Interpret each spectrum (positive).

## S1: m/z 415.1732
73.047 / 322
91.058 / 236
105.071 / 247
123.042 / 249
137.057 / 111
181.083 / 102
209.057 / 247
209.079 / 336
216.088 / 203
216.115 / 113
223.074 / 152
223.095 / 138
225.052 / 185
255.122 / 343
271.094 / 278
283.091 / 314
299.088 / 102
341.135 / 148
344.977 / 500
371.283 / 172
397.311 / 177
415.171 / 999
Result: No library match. No formula scored well. By mass alone: 105.071 C8H9+. Eluted at 1.3 min.

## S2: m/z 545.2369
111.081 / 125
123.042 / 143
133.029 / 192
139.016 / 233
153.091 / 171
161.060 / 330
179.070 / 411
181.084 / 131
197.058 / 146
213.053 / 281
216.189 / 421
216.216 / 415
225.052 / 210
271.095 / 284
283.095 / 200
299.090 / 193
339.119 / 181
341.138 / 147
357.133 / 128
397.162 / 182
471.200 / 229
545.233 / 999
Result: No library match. No formula scored well. By mass alone: 111.081 C7H11O+. Eluted at 1.3 min.

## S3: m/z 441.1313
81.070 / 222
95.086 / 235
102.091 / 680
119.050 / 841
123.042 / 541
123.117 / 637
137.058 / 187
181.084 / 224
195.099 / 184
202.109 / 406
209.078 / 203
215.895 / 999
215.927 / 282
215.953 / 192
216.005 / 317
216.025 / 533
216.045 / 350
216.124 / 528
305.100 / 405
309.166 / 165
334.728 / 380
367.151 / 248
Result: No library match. No formula scored well. By mass alone: 123.117 C9H15+, 95.086 C7H11+, 81.070 C6H9+. The spectrum may be mixed. Eluted at 1.3 min.

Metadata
Sample origin: Danio rerio
Instrument: Thermo Q Exactive HF-X Orbitrap
Preparation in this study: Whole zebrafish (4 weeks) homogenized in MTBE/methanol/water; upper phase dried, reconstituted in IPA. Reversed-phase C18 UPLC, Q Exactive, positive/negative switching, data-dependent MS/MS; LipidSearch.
Sample: genotype: wild type; method: reversed phase C18, positive/negative switching, lipidomics; time: 4 weeks; material: muscle; chromatography: Reversed phase; ACQUITY UPLC BEH C18 (100 x 2.1mm,1.7um)
Title: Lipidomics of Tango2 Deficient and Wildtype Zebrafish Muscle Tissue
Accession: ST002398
